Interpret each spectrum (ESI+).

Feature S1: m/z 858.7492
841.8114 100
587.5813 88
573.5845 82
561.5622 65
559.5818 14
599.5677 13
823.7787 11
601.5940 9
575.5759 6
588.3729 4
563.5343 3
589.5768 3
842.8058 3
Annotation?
Ion formula probably C54H100NO6+. Elutes at 68.4 min.

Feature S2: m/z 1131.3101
355.0538 100
429.0624 92
430.0941 85
356.0574 85
431.0923 81 C19H20NaO10+
357.0758 55 C22H13O5+
281.0234 42
432.1259 41 C18H24O12+•
340.9974 37 C9H9O14+
503.0990 25
343.0061 24
341.9883 23
504.1591 23
282.0745 22
358.0366 22
505.1266 21 C31H21O7+
1114.3906 15
267.0253 14 C13H8NaO5+
283.0593 13 C16H11O5+
506.1089 13
324.9960 11
267.9680 10
327.0300 9 C11H12NaO10+
269.0976 8 C11H18NaO6+
578.4521 7
343.9741 6
326.0288 6
577.2156 6
370.1154 5
252.0081 5
284.1251 5
417.0750 5
250.9977 5
265.0556 5 C9H13O9+
328.0409 5
295.1646 5 C18H24NaO2+
Annotation?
Ion formula probably C50H60NaO28+. Confidence 0.52. Elutes at 68.1 min.

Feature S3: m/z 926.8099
603.5939 100
646.5468 67
672.6209 36
645.6027 29
908.8959 26
622.5930 20
644.6321 15 C43H82NO2+
573.5183 14
642.5343 13
866.7352 12 C56H98O6+•
621.6443 12
595.6379 11 C40H83O2+
604.4222 11
648.5817 10 C45H76O2+•
670.6938 9
627.6622 9
624.6156 9
596.5392 8 C40H70NO2+
643.6472 8
547.3734 7
600.6488 6
671.6379 6
867.9324 6
605.5660 6 C43H73O+
909.9388 6
674.5571 5
321.3091 5
577.6441 5
548.4658 4 C34H62NO4+
650.6715 4
641.6343 4
574.5193 4
653.6538 4 C46H85O+
575.6938 4
891.1831 3
655.7714 3
Identity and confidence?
Ion formula probably C59H108NO6+. Confidence 0.81. Elutes at 68.0 min.

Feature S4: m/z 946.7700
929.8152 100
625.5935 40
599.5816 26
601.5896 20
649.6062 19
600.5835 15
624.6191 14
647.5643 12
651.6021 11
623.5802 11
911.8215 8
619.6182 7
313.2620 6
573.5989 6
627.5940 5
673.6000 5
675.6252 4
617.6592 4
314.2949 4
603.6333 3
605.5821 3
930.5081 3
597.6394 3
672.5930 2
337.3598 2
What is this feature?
Ion formula probably C61H102NO6+. What was isolated is the M+2 isotope of that ion. Elutes at 68.4 min.

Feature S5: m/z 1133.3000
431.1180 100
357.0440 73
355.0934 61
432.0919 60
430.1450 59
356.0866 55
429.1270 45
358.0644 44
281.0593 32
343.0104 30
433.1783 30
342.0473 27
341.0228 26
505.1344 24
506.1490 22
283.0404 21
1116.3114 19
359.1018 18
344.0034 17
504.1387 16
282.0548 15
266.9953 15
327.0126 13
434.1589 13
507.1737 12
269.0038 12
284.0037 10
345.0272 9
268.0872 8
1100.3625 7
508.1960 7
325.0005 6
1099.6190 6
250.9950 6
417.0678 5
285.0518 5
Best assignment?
Likely siloxane background ion. A better scan would help confirm this. Confidence 0.93. Elutes at 68.2 min.

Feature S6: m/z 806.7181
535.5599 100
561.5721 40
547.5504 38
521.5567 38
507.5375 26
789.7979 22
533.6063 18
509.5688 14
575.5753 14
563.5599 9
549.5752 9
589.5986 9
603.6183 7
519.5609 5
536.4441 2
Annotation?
The ion is C50H96NO6+. A better scan would help confirm this. Elutes at 68.2 min.

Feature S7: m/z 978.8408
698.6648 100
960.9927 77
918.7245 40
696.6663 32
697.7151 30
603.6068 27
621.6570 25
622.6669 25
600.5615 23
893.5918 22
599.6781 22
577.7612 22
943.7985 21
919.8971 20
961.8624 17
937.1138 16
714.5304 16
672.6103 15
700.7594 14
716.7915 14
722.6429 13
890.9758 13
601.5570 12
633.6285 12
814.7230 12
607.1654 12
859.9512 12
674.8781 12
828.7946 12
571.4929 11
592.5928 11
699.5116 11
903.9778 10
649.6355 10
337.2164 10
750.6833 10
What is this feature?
Ion formula probably C63H112NO6+. Elutes at 68.5 min.

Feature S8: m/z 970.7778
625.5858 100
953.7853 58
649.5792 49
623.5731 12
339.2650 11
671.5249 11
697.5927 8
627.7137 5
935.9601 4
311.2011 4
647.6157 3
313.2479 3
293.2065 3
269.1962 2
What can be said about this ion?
Ion formula probably C63H104NO6+. A better scan would help confirm this. Elutes at 68.3 min.

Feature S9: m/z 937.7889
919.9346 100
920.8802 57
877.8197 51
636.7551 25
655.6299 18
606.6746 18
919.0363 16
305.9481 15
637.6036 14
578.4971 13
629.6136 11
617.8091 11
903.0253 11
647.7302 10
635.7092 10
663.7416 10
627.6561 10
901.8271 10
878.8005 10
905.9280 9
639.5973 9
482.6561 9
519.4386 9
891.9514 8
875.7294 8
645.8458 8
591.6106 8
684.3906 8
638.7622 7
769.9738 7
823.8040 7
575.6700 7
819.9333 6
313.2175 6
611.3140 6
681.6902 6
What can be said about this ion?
Ion formula probably C59H105N2O6+. Another ion of the same compound would help confirm this. Elutes at 68.3 min.

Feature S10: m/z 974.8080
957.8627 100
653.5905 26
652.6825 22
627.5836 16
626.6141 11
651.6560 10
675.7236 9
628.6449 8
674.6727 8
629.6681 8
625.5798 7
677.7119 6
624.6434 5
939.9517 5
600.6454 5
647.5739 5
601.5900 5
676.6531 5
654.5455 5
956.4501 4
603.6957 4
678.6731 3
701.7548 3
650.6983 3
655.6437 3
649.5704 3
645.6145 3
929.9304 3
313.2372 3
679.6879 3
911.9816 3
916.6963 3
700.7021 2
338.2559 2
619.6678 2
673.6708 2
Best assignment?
Ion formula probably C63H108NO6+. A better scan would help confirm this. Elutes at 68.6 min.

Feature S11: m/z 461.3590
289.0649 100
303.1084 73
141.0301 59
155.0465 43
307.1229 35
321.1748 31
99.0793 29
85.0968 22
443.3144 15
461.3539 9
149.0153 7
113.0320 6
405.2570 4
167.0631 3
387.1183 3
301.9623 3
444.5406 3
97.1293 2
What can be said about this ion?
Ion formula probably C29H49O4+. A better scan would help confirm this. Some main peaks are unassigned, so the spectrum may be mixed. Elutes at 68.6 min.

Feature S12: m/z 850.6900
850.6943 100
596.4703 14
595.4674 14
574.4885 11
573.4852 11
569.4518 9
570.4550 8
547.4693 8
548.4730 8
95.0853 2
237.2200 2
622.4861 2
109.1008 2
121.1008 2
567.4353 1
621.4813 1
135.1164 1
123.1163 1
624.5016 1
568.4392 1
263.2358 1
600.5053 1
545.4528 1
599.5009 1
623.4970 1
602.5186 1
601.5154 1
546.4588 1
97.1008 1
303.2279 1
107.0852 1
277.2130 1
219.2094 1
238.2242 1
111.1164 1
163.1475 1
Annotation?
Ion formula probably C53H94NaO6+. What was isolated is the M+1 isotope of that ion. Confidence 0.78. Elutes at 68.0 min.

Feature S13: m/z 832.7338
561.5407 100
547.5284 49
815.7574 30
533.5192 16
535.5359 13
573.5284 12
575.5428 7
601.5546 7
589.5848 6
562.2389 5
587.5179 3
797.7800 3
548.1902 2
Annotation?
Ion formula probably C52H98NO6+. Elutes at 68.3 min.

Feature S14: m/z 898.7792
881.7804 100 C57H103NO5+•
880.8099 81
577.5585 53 C41H71N+•
645.5090 41 C40H69O6+
595.4825 32
643.5793 31
576.6241 29
597.5832 28 C41H75NO+•
879.8724 28
599.6162 27
575.5963 26
641.6104 24 C43H79NO2+•
615.5380 22
602.5607 20 C40H74O3+•
603.6665 19
578.6183 19 C39H80NO+
619.4763 19 C37H65NO6+•
617.5152 19
616.7072 15
642.6105 13
573.6249 13
626.6140 12
598.5181 12 C39H68NO3+
613.5627 11
853.8821 11
579.5707 11 C38H75O3+
600.6725 11
550.5833 10
624.5656 10
621.5095 9
863.7321 9
601.6013 9
303.2208 8
574.6122 8
623.5743 8 C43H75O2+
569.5846 8 C37H77O3+
Annotation?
Ion formula probably C57H104NO6+. Class: Glycerolipids. Confidence 0.86. Elutes at 68.1 min.

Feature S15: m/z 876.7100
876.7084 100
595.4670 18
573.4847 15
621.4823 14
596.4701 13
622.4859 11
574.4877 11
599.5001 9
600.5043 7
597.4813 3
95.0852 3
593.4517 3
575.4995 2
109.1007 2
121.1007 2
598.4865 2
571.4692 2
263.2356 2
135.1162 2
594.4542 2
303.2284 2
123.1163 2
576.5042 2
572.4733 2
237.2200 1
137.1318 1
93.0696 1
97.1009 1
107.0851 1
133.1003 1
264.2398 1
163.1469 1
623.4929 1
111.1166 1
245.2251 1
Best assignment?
Ion formula probably C55H96NaO6+. Elutes at 68.2 min.

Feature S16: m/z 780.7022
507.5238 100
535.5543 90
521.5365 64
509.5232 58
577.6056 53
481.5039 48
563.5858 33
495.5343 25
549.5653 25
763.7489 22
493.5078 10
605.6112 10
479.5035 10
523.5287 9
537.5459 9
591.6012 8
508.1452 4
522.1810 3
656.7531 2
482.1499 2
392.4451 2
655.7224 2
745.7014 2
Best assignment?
The ion is C48H94NO6+. A better scan would help confirm this. Elutes at 68.2 min.

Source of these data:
Organism or sample type: Mus musculus
MS platform: LTQ Orbitrap Velos
Preparation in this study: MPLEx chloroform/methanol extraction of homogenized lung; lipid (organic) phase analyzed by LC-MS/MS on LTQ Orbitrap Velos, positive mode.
Material: lung
Treatment: mock infection (PBS)
Method: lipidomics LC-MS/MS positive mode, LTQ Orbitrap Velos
Time: 4 days
Title: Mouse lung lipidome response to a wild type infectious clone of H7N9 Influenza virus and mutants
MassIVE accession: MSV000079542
